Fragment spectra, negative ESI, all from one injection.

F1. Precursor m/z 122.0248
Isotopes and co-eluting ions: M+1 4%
78.0351|1.00 C5H4N-,
94.0300|0.07 C5H4NO-,
109.0810|0.03,
122.0247|0.42 C6H4NO2- precursor
Call: Ion C6H4NO2-, likely [M-H]- of C6H5NO2; structure open. RT = 6.8 min Energy setting: 40.
Structure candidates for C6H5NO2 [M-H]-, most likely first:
- 0.36 nicotinic acid, O=C(O)c1cccnc1
- 0.04 Isonicotinic acid, O=C(O)c1ccncc1
- 0.60 other

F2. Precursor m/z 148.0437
59.0136|0.04 C2H3O2-,
70.0299|0.75 C3H4NO-,
72.0456|0.21 C3H6NO-,
86.0250|0.14 C3H4NO2-,
88.0406|0.19 C3H6NO2-,
100.0404|0.12 C4H6NO2-,
120.0666|1.00,
130.0505|0.15,
148.0428|0.05 C5H10NO2S- precursor
Call: The ion is C5H10NO2S-. Likely class: Carboxylic acids and derivatives. The spectrum may be mixed. RT = 6.9 min Energy setting: 40.

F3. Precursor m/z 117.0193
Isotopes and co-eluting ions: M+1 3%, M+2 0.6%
59.0137|0.09 C2H3O2- acetate or sugar cross-ring ion,
71.0504|0.06,
72.0092|0.02,
73.0296|1.00 C3H5O2-,
74.0249|0.06,
75.0090|0.05 C2H3O3-,
99.0087|0.10 C4H3O3-,
117.0193|0.26 C4H5O4- precursor
Call: Likely Succinic acid, O=C(O)CCC(=O)O (C4H6O4, [M-H]-). RT = 6.9 min Energy setting: 40.
Structure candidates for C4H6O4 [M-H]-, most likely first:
- 0.78 Succinic acid, O=C(O)CCC(=O)O
- 0.22 other

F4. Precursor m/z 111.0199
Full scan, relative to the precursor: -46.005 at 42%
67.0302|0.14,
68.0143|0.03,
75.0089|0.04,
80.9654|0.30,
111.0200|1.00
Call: The ion is C4H3N2O2-. RT = 7.0 min Energy setting: 40.

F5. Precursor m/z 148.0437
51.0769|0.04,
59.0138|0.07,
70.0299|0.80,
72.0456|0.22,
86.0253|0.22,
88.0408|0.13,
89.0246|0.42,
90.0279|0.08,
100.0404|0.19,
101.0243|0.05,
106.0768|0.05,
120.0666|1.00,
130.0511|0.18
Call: Ion formula probably C5H10NO2S-. The spectrum may be mixed. RT = 7.1 min Energy setting: 40.

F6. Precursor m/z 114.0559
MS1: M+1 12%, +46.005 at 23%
59.0137|0.04 C2H3O2-,
70.0299|0.05 C3H4NO-,
71.0505|0.03 C4H7O-,
72.0092|0.04 C2H2NO2-,
86.0253|0.06 C3H4NO2-,
114.0560|1.00 C5H8NO2- precursor
Call: Ion C5H8NO2-, likely [M-H]- of C5H9NO2; structure open. RT = 7.1 min Energy setting: 40.
Structure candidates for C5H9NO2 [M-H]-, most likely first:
- 0.09 2-oxopentanamide, CCCC(=O)C(N)=O
- 0.06 Pleurocybellaziridin, CC1(C)NC1C(=O)O
- 0.04 4-isocyanatobutan-2-ol, CC(O)CCN=C=O (in silico)
- 0.81 other

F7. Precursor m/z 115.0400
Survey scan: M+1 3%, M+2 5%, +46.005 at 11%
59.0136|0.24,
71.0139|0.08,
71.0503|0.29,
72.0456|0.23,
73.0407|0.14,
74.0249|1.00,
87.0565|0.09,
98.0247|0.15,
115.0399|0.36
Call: Ion C5H7O3-, likely [M-H]- of C5H8O3; structure open. Much of the strong signal is not assigned to this ion. RT = 7.2 min Energy setting: 40.

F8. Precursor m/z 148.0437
70.0298|0.71 C3H4NO-,
72.0455|0.23 C3H6NO-,
86.0196|0.03,
86.0252|0.10 C3H4NO2-,
88.0406|0.14 C3H6NO2-,
89.0248|0.06,
100.0403|0.09 C4H6NO2-,
101.0242|0.03,
120.0667|1.00,
130.0511|0.09,
148.0435|0.05 C5H10NO2S- precursor
Call: The ion is C5H10NO2S-. Likely class: Carboxylic acids and derivatives. The spectrum may be mixed. RT = 7.3 min Energy setting: 40.

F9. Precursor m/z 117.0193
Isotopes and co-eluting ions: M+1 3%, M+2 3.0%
59.0136|0.17 C2H3O2- acetate or sugar cross-ring ion,
71.0504|0.09,
72.0092|0.04,
73.0296|1.00 C3H5O2-,
74.0250|0.07,
75.0089|0.10 C2H3O3-,
99.0088|0.07 C4H3O3-,
117.0193|0.28 C4H5O4- precursor
Call: Likely Succinic acid, O=C(O)CCC(=O)O (C4H6O4, [M-H]-). RT = 7.3 min Energy setting: 40.
Structure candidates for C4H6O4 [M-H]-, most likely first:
- 0.77 Succinic acid, O=C(O)CCC(=O)O
- 0.23 other

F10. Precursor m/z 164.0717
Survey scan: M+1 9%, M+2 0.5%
72.0091|0.33 C2H2NO2-,
103.0553|0.32 C8H7-,
119.0507|0.07 C8H7O-,
119.8994|0.05,
147.0452|1.00 C9H7O2-,
164.0719|0.49 C9H10NO2- precursor
Call: Likely Phenylalanine, NC(Cc1ccccc1)C(=O)O (C9H11NO2, [M-H]-). Likely class: Carboxylic acids and derivatives. RT = 7.4 min Energy setting: 40.
Structure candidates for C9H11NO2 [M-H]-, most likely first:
- 0.73 Phenylalanine, NC(Cc1ccccc1)C(=O)O
- 0.27 other

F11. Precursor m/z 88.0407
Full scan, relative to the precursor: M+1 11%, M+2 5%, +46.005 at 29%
59.0136|0.03 C2H3O2-,
71.0139|0.22 C3H3O2-,
88.0406|1.00 C3H6NO2- precursor
Call: [M-H]- of C3H7NO2; a weak lead is Alanine, CC(N)C(=O)O or something close to it. RT = 7.5 min Energy setting: 40.
Structure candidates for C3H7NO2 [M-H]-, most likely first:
- 0.41 Alanine, CC(N)C(=O)O
- 0.06 beta-Alanine, NCCC(=O)O
- 0.53 other

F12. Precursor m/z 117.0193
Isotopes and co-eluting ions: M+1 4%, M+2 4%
59.0137|0.18 C2H3O2- acetate or sugar cross-ring ion,
71.0503|0.07,
72.0093|0.03,
73.0296|1.00 C3H5O2-,
74.0248|0.06,
75.0090|0.13 C2H3O3-,
76.0980|0.02,
95.1261|0.03,
99.0089|0.09 C4H3O3-,
117.0194|0.27 C4H5O4- precursor
Call: Likely Succinic acid, O=C(O)CCC(=O)O (C4H6O4, [M-H]-). RT = 7.5 min Energy setting: 40.
Structure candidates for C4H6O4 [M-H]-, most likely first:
- 0.77 Succinic acid, O=C(O)CCC(=O)O
- 0.23 other

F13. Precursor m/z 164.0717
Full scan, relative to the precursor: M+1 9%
53.0619|0.03,
57.0540|0.03,
72.0091|0.30 C2H2NO2-,
74.1020|0.04,
85.1007|0.04,
91.0556|0.07 C7H7-,
103.0551|0.33 C8H7-,
128.0353|0.04,
139.1135|0.04,
147.0452|1.00 C9H7O2-,
164.0718|0.42 C9H10NO2- precursor
Call: Likely Phenylalanine, NC(Cc1ccccc1)C(=O)O (C9H11NO2, [M-H]-). RT = 7.6 min Energy setting: 40.
Structure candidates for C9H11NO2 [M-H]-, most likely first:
- 0.73 Phenylalanine, NC(Cc1ccccc1)C(=O)O
- 0.27 other

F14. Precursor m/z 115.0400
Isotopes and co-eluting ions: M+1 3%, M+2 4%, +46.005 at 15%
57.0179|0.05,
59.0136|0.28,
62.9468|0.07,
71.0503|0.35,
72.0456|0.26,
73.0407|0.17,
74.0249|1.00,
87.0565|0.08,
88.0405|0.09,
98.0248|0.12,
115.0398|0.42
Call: Ion C5H7O3-, likely [M-H]- of C5H8O3; structure open. Much of the strong signal is not assigned to this ion. RT = 7.6 min Energy setting: 40.

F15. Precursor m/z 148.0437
59.0135|0.03,
62.9904|0.03,
70.0298|0.74 C3H4NO-,
72.0455|0.23 C3H6NO-,
86.0251|0.15 C3H4NO2-,
88.0404|0.18 C3H6NO2-,
100.0404|0.11 C4H6NO2-,
101.0244|0.05,
120.0667|1.00,
130.0506|0.12,
148.0436|0.04 C5H10NO2S- precursor
Call: The ion is C5H10NO2S-. Likely class: Carboxylic acids and derivatives. The spectrum may be mixed. RT = 7.7 min Energy setting: 40.

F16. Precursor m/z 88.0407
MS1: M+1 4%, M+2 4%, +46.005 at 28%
59.0137|0.05 C2H3O2-,
71.0138|0.18 C3H3O2-,
88.0406|1.00 C3H6NO2- precursor
Call: [M-H]- of C3H7NO2; a weak lead is Alanine, CC(N)C(=O)O or something close to it. Likely class: Carboxylic acids and derivatives. RT = 7.7 min Energy setting: 40.
Structure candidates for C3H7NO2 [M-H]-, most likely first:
- 0.41 Alanine, CC(N)C(=O)O
- 0.06 beta-Alanine, NCCC(=O)O
- 0.53 other

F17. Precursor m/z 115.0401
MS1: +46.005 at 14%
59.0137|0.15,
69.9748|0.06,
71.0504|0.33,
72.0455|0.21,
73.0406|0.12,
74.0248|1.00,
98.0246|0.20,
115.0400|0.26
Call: Ion C5H7O3-, likely [M-H]- of C5H8O3; structure open. Much of the strong signal is not assigned to this ion. RT = 7.8 min Energy setting: 40.

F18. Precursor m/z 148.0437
59.0136|0.05 C2H3O2-,
70.0299|0.82 C3H4NO-,
72.0456|0.27 C3H6NO-,
86.0251|0.16 C3H4NO2-,
88.0409|0.18 C3H6NO2-,
89.0246|0.05,
100.0402|0.13 C4H6NO2-,
118.9953|0.03,
120.0666|1.00,
130.0510|0.11,
148.0428|0.05 C5H10NO2S- precursor
Call: The ion is C5H10NO2S-. Likely class: Carboxylic acids and derivatives. The spectrum may be mixed. RT = 7.9 min Energy setting: 40.

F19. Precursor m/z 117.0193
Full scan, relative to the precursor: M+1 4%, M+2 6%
59.0136|0.20 C2H3O2- acetate or sugar cross-ring ion,
71.0503|0.11,
72.0091|0.05,
73.0296|1.00 C3H5O2-,
74.0249|0.05,
74.0334|0.02,
75.0090|0.06 C2H3O3-,
85.9351|0.02,
99.0090|0.12 C4H3O3-,
99.0145|0.02,
117.0196|0.23 C4H5O4- precursor
Call: Likely Succinic acid, O=C(O)CCC(=O)O (C4H6O4, [M-H]-). RT = 7.9 min Energy setting: 40.
Structure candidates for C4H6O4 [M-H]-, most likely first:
- 0.77 Succinic acid, O=C(O)CCC(=O)O
- 0.23 other

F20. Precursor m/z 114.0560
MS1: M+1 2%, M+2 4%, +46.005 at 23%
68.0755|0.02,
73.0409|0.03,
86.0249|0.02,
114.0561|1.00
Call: Ion C5H8NO2-, likely [M-H]- of C5H9NO2; structure open. RT = 7.9 min Energy setting: 40.

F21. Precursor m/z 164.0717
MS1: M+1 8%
50.9441|0.03,
52.9159|0.03,
72.0091|0.34 C2H2NO2-,
91.0556|0.07 C7H7-,
103.0553|0.40 C8H7-,
128.0354|0.05,
147.0453|1.00 C9H7O2-,
153.1925|0.03,
164.0716|0.40 C9H10NO2- precursor
Call: Likely Phenylalanine, NC(Cc1ccccc1)C(=O)O (C9H11NO2, [M-H]-). Likely class: Carboxylic acids and derivatives. RT = 8.0 min Energy setting: 40.
Structure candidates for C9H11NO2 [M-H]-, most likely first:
- 0.73 Phenylalanine, NC(Cc1ccccc1)C(=O)O
- 0.27 other

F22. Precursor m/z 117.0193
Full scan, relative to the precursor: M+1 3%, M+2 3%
59.0137|0.10 C2H3O2- acetate or sugar cross-ring ion,
71.0504|0.06,
72.0093|0.03,
73.0296|1.00 C3H5O2-,
74.0249|0.07,
75.0088|0.09 C2H3O3-,
99.0086|0.07 C4H3O3-,
117.0195|0.25 C4H5O4- precursor
Call: Likely Succinic acid, O=C(O)CCC(=O)O (C4H6O4, [M-H]-). RT = 8.1 min Energy setting: 40.
Structure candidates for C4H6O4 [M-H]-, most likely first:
- 0.78 Succinic acid, O=C(O)CCC(=O)O
- 0.22 other

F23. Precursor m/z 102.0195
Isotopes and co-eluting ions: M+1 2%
57.0343|0.13,
58.0296|0.16 C2H4NO-,
59.0137|0.58 C2H3O2-,
72.0091|0.07 C2H2NO2-,
74.0188|0.05,
74.0247|0.30 C2H4NO2-,
85.0298|0.12,
102.0195|1.00 C3H4NO3- precursor
Call: Tentatively N-formylglycine, O=CNCC(=O)O (C3H5NO3, [M-H]-). Likely class: Carboxylic acids and derivatives. RT = 8.1 min Energy setting: 40.
Structure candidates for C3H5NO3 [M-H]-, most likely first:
- 0.69 N-formylglycine, O=CNCC(=O)O
- 0.31 other

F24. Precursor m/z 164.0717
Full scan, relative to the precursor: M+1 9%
72.0092|0.35 C2H2NO2-,
91.0553|0.05 C7H7-,
101.8811|0.03,
103.0552|0.35 C8H7-,
119.9850|0.03,
121.0308|0.04,
128.0356|0.06,
140.9546|0.03,
147.0452|1.00 C9H7O2-,
164.0717|0.40 C9H10NO2- precursor
Call: Likely Phenylalanine, NC(Cc1ccccc1)C(=O)O (C9H11NO2, [M-H]-). Likely class: Carboxylic acids and derivatives. RT = 8.2 min Energy setting: 40.
Structure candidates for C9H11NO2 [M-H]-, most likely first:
- 0.73 Phenylalanine, NC(Cc1ccccc1)C(=O)O
- 0.27 other

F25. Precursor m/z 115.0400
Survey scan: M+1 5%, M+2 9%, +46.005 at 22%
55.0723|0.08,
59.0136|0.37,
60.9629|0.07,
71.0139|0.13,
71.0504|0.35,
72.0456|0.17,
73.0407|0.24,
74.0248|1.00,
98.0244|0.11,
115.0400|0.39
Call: Ion C5H7O3-, likely [M-H]- of C5H8O3; structure open. RT = 8.2 min Energy setting: 40.

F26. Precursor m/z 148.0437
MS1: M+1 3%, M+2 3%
70.0299|0.85 C3H4NO-,
72.0455|0.17 C3H6NO-,
86.0251|0.21 C3H4NO2-,
88.0406|0.17 C3H6NO2-,
100.0403|0.16 C4H6NO2-,
120.0666|1.00,
130.0511|0.13,
148.0437|0.06 C5H10NO2S- precursor
Call: The ion is C5H10NO2S-. Likely class: Carboxylic acids and derivatives. RT = 8.3 min Energy setting: 40.

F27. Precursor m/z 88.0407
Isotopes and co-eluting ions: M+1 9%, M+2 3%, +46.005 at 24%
53.0269|0.01,
59.0136|0.03 C2H3O2-,
71.0140|0.14 C3H3O2-,
72.9931|0.02,
88.0406|1.00 C3H6NO2- precursor
Call: Ion C3H6NO2-, likely [M-H]- of C3H7NO2; structure open. RT = 8.3 min Energy setting: 40.
Structure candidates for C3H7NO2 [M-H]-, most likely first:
- 0.21 Alanine, CC(N)C(=O)O
- 0.07 beta-Alanine, NCCC(=O)O
- 0.72 other

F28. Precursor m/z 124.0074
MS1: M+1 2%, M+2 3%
66.0348|0.03,
79.9576|0.37,
94.0297|0.08,
99.9060|0.02,
106.9805|0.02 C2H3O3S-,
124.0074|1.00 C2H6NO3S- precursor
Call: Tentatively Taurine, NCCS(=O)(=O)O (C2H7NO3S, [M-H]-). Likely class: Organic sulfonic acids and derivatives. RT = 8.3 min Energy setting: 40.
Structure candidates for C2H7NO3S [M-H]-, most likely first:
- 0.63 Taurine, NCCS(=O)(=O)O
- 0.37 other

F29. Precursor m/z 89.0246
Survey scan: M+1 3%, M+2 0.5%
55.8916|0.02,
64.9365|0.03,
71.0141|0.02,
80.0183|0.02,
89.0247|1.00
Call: Ion formula probably C3H5O3-. RT = 8.3 min Energy setting: 40.

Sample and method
Sample origin: Mus musculus
Acquired on: Thermo Q Exactive Orbitrap
Extract: 80% methanol
Material: T cells
Sample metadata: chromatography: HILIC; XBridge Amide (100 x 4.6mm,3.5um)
